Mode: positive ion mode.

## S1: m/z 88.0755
88.075	100	C4H10NO+ precursor
70.065	40	C4H8N+ loss of H2O
43.018	25	C2H3O+ loss of C2H7N
78.939	8
Call: Ion C4H10NO+, likely [M+H]+ of C4H9NO; structure open. Eluted at 17.9 min. CE 50.
Ranked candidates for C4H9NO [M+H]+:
2-(1-Aziridinyl)ethanol, OCCN1CC1, p=0.32
3-aminobut-3-en-2-ol, C=C(N)C(C)O, p=0.04
(1-methylaziridin-2-yl)methanol, CN1CC1CO, p=0.03
not listed, p=0.61

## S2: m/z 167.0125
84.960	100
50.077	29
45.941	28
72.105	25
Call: Reads as calcium adduct ion (CaC5H7N2O2+). A better scan would help confirm this. Eluted at 17.9 min. CE 50.

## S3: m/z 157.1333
113.107	100	C6H13N2+ loss of C2H4O
70.065	66	C4H8N+ loss of C4H9NO
94.089	59
123.955	51
83.011	51
Call: Ion C8H17N2O+, likely [M+H]+ of C8H16N2O; structure open. Eluted at 17.9 min. CE 50.

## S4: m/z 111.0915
111.091	100	C6H11N2+ precursor
70.065	16	C4H8N+ loss of C2H3N
54.944	1
Call: Composition C6H11N2+; not identified further. A better scan would help confirm this. Eluted at 17.9 min. CE 50.

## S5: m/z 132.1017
86.096	100	C5H12N+ loss of CH2O2
69.070	12	C5H9+ loss of CH5NO2
44.050	10	C2H6N+ loss of C4H8O2
88.076	6	C4H10NO+ loss of C2H4O
56.011	5
108.143	5
Call: Likely Leucine, CC(C)CC(N)C(=O)O or a close isomer (C6H13NO2, [M+H]+). Class: Carboxylic acids and derivatives. Eluted at 17.9 min. CE 50.
Ranked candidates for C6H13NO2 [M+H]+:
Leucine, CC(C)CC(N)C(=O)O, p=0.81
not listed, p=0.19

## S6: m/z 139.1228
139.123	100	C8H15N2+ precursor
92.110	10
70.066	9	C4H8N+ loss of C4H7N
98.096	7	C6H12N+ loss of C2H3N
Call: Composition C8H15N2+; not identified further. Eluted at 17.9 min. CE 50.

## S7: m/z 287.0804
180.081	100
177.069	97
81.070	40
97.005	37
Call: Best ion formula, uncertain: C9H21O6P2+. A better scan would help confirm this. Eluted at 17.9 min. CE 50.

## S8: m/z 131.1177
131.118	100	C6H15N2O+ precursor
88.076	26	C4H10NO+ loss of C2H5N
61.048	15
Call: Ion C6H15N2O+, likely [M+H]+ of C6H14N2O; structure open. A better scan would help confirm this. Eluted at 17.9 min. CE 50.

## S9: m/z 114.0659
114.066	100	C4H8N3O+ precursor
44.049	78	C2H6N+ loss of C2H2N2O
72.081	23
86.071	10	C3H8N3+ loss of CO
86.060	8
Call: [M+H]+ of C4H7N3O, probably Creatinine, CN1CC(=O)NC1=N. Class: Carboxylic acids and derivatives. Eluted at 17.9 min. CE 50.
Ranked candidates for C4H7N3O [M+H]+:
Creatinine, CN1CC(=O)NC1=N, p=0.87
not listed, p=0.13

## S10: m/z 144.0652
144.066	100	C6H10NO3+ precursor
72.081	79	C4H10N+ loss of C2O3
84.044	38	C4H6NO+ loss of C2H4O2
105.006	25
Call: Ion C6H10NO3+, likely [M+H]+ of C6H9NO3; structure open. The spectrum may be mixed. Eluted at 17.9 min. CE 50.
Ranked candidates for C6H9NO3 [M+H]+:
Trimethadione, CN1C(=O)OC(C)(C)C1=O, p=0.38
5,6-dimethylmorpholine-2,3-dione, CC1NC(=O)C(=O)OC1C, p=0.04
not listed, p=0.58

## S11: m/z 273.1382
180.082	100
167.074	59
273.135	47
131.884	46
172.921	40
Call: Composition C19H17N2+; not identified further. A better scan would help confirm this. The spectrum may be mixed. Eluted at 17.9 min. CE 50.

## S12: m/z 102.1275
102.128	100	C6H16N+ precursor
74.096	14	C4H12N+ loss of C2H4
58.065	6	C3H8N+ loss of C3H8
41.013	3
97.001	3
Call: Ion C6H16N+, likely [M+H]+ of C6H15N; structure open. Class: Organonitrogen compounds. Eluted at 18.0 min. CE 50.
Ranked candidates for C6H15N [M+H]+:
Triethylamine, CCN(CC)CC, p=0.43
hexylamine, CCCCCCN, p=0.15
methanidyl(pentan-2-yl)azanium, [CH2-][NH2+]C(C)CCC, p=0.04
not listed, p=0.38

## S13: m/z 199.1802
74.097	100	C4H12N+ loss of C7H11NO
100.076	27	C5H10NO+ loss of C6H13N
97.988	23
116.890	23
189.163	18
Call: Ion C11H23N2O+, likely [M+H]+ of C11H22N2O; structure open. Class: Organic carbonic acids and derivatives. Eluted at 18.0 min. CE 50.
Ranked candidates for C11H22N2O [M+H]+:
3-cyclohexyl-1,1-diethylurea, CCN(CC)C(=O)NC1CCCCC1, p=0.37
not listed, p=0.63

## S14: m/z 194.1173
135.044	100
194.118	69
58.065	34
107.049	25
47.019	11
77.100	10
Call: Mass differences fit C3H9N to 135.044. Low-mass fragments fit 107.049 C7H7O+, 58.065 C3H8N+. Eluted at 18.0 min. CE 50.

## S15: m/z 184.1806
72.081	100	C4H10N+ loss of C6H12N2
113.107	54	C6H13N2+ loss of C4H9N
75.982	39
70.065	37	C4H8N+ loss of C6H14N2
57.023	32
60.050	31
Call: Best ion formula, uncertain: C10H22N3+. Eluted at 18.0 min. CE 50.

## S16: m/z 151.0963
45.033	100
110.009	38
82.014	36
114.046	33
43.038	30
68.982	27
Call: [M+H]+ of C6H14O4, probably Triethylene glycol, OCCOCCOCCO. Some main peaks are unassigned, so the spectrum may be mixed. The spectrum may be mixed. Eluted at 18.0 min. CE 50.

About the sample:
Acquired on: Thermo Orbitrap Exploris 240
Run type: pooled QC
Sample: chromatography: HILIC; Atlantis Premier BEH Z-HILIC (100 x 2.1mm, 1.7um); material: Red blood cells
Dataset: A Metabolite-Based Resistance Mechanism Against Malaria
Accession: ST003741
